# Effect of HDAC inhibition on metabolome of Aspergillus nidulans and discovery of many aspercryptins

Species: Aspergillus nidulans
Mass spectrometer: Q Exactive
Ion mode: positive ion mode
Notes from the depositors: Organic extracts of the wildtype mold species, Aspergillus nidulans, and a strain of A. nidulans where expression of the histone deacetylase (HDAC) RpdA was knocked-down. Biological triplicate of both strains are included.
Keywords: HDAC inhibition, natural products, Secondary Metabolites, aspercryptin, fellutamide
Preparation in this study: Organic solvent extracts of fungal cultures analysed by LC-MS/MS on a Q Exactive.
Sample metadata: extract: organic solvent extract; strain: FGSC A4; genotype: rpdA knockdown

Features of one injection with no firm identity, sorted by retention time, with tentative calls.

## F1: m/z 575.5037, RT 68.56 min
over 50% at m/z 299.1100, 575.5034 [C37H67O4+ precursor].
15 to 50% at m/z 95.0860 [C7H11+], 81.0705 [C6H9+], 109.1016 [C8H13+], 83.0861 [C6H11+], 123.1170 [C9H15+], 71.0863 [C5H11+], 85.1018 [C6H13+], 263.2370 [C18H31O+], 67.0551 [C5H7+].
up to 15% at m/z 239.2364, 57.0707 [C4H9+], 97.1016 [C7H13+], 185.1148, 69.0706 [C5H9+], 313.2735 [C19H37O3+], 245.2264 [C18H29+], 93.0703 [C7H9+], 137.1324 [C10H17+], 121.1014 [C9H13+], 300.1135, 151.0388 [C8H7O3+], 161.1324 [C12H17+], 135.1169 [C10H15+], 149.1324 [C11H17+], 297.2401, 107.0858 [C8H11+].
Call: Composition C37H67O4+; not identified further. Class: Glycerolipids. Confidence 1.00.

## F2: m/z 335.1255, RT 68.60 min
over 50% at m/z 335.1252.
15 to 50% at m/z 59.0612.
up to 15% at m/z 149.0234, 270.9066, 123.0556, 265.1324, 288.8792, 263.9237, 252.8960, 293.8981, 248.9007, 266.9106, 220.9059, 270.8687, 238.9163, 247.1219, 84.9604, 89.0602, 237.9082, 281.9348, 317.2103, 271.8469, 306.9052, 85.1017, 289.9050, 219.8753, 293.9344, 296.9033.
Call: Small ions: 123.0556 C6H7N2O+, 89.0602 C4H9O2+, 85.1017 C6H13+, 59.0612 C2H7N2+.

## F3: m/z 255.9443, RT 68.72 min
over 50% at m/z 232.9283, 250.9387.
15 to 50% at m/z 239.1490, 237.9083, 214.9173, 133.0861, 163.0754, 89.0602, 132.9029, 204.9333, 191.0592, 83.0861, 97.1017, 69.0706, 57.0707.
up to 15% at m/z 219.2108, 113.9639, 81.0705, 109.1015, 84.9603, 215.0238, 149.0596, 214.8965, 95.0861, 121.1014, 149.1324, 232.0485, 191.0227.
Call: Unassigned.

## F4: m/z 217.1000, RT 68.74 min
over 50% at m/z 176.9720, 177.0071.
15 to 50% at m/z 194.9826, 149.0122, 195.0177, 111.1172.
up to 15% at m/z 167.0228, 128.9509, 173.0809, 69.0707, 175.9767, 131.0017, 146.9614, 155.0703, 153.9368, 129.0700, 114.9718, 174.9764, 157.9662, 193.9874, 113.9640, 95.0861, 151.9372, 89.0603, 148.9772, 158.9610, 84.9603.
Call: Small ions: 111.1172 C8H15+, 69.0707 C5H9+.

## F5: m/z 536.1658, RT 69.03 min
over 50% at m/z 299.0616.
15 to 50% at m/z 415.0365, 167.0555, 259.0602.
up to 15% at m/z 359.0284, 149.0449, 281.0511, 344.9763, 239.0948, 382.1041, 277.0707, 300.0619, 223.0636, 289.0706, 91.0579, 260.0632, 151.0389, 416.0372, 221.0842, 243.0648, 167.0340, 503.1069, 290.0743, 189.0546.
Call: Reads as siloxane background ion. Confidence 0.95.

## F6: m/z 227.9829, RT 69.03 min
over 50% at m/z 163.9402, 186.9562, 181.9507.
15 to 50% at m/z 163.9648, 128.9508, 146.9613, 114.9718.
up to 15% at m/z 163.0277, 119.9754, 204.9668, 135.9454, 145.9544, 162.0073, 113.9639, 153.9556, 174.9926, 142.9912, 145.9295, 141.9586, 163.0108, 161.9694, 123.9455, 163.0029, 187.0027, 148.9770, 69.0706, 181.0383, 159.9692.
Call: Reads as inorganic or metal-containing ion. Confidence 0.80.

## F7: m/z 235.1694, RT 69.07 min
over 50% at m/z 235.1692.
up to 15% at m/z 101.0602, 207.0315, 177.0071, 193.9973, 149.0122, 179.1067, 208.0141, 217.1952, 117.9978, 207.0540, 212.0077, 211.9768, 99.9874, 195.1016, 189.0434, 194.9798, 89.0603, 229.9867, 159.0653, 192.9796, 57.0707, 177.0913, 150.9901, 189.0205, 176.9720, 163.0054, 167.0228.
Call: Ion formula probably C15H23O2+. This spectrum alone may not be enough to confirm it.

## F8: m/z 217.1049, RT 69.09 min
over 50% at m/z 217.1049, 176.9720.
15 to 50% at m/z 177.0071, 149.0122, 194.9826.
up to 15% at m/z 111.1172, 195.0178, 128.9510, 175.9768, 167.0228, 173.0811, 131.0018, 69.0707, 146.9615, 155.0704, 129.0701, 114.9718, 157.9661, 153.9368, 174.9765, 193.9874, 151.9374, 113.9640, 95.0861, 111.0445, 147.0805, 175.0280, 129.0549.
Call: Small ions: 129.0701 C10H9+.

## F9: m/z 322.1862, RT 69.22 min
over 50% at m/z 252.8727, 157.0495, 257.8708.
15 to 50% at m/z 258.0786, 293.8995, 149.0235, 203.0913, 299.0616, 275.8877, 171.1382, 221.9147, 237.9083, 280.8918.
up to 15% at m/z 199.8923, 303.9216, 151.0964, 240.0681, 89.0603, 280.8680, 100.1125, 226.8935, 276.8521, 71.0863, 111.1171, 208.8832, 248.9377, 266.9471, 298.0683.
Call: Ion formula probably C14H28NO7+. A better scan would help confirm this. Much of the strong signal is not assigned to this ion.

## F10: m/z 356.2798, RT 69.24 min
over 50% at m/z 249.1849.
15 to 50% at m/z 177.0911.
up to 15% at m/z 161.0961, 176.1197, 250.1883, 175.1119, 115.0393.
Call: Likely formula C20H34O4 ([M+NH4]+, ion C20H38NO4+). Much of the strong signal is not assigned to this ion.

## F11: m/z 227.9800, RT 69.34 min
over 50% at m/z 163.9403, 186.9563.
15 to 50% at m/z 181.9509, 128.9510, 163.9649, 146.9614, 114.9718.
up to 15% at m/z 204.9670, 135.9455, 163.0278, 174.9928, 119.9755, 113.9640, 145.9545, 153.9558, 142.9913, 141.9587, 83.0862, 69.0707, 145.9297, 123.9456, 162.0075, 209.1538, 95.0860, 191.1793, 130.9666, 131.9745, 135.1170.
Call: Reads as inorganic or metal-containing ion. Confidence 0.80.

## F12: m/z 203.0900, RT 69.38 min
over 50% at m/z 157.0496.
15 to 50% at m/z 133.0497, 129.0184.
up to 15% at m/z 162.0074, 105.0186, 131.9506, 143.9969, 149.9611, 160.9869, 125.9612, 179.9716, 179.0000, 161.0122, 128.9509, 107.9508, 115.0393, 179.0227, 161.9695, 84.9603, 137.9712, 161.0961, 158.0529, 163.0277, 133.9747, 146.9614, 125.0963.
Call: Mass differences fit C2H6O to 157.0496. Small ions: 105.0186 C3H5O4+.

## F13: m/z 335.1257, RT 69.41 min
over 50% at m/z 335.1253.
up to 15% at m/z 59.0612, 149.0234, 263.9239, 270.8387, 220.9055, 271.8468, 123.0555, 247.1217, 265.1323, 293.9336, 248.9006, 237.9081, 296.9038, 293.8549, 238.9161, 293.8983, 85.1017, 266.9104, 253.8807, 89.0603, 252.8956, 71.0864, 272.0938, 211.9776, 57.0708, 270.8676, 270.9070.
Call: Small ions: 123.0555 C6H7N2O+, 89.0603 C4H9O2+, 85.1017 C6H13+, 71.0864 C5H11+, 59.0612 C2H7N2+.

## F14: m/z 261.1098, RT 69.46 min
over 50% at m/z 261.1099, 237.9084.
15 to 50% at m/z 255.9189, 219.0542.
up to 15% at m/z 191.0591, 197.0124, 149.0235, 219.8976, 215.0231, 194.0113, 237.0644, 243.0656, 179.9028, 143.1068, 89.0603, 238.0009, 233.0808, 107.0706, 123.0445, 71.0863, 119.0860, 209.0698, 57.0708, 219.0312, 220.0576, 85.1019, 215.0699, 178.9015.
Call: Composition C13H18NaO4+; not identified further. This ion alone may not settle the call.

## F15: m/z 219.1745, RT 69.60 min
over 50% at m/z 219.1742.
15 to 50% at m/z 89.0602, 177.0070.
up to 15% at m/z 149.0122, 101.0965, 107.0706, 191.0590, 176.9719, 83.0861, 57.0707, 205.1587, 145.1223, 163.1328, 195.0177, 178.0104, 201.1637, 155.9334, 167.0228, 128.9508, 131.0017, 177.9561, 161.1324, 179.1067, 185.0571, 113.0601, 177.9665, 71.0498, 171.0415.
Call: Ion formula probably C15H23O+.

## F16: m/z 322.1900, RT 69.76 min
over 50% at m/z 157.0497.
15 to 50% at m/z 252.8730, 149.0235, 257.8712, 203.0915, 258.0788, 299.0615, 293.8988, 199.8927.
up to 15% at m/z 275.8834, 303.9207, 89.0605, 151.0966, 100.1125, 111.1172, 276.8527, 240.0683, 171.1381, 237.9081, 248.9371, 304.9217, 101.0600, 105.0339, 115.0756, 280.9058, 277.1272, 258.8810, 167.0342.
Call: Small ions: 111.1172 C8H15+, 100.1125 C6H14N+, 89.0605 C4H9O2+.

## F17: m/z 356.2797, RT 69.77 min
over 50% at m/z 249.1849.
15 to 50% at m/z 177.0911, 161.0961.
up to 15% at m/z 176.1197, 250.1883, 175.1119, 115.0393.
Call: Likely formula C20H34O4 ([M+NH4]+, ion C20H38NO4+). Much of the strong signal is not assigned to this ion.

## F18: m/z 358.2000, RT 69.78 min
over 50% at m/z 250.1882, 115.0393 [C5H7O3+].
15 to 50% at m/z 91.0548 [C7H7+], 149.0234 [C8H5O3+], 249.1849 [C16H25O2+], 178.0943, 177.0911 [C11H13O2+], 133.0497 [C5H9O4+].
up to 15% at m/z 251.1911, 162.0994, 161.0961 [C11H13O+], 87.0447 [C4H7O2+], 71.0863 [C5H11+], 198.0338, 274.0527, 177.1229, 176.1204, 205.0857 [C12H13O3+], 247.0625, 317.1049, 213.1846, 57.0707 [C4H9+], 205.9874, 216.0447, 251.0367, 293.8980, 240.9116, 248.9001.
Call: Likely formula C21H24O4 ([M+NH4]+, ion C21H28NO4+). Confidence 0.84.

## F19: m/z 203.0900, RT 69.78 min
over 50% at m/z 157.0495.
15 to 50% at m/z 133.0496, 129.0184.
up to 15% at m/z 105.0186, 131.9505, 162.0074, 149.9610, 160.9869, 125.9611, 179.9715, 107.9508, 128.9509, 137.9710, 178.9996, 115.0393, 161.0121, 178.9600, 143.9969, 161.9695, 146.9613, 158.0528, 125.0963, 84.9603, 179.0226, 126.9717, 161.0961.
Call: Mass differences fit C2H6O to 157.0495. Small ions: 105.0186 C3H5O4+.
